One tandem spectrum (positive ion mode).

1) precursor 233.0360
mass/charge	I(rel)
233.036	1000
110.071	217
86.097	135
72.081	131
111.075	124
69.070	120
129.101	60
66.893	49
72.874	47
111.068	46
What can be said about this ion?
Ion formula probably C9H10N2NaO2S+. Another ion of the same compound would help confirm this. Elutes at 182 s.

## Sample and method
Source given for the study: environmental samples
Mass spectrometer: Q Exactive
Method: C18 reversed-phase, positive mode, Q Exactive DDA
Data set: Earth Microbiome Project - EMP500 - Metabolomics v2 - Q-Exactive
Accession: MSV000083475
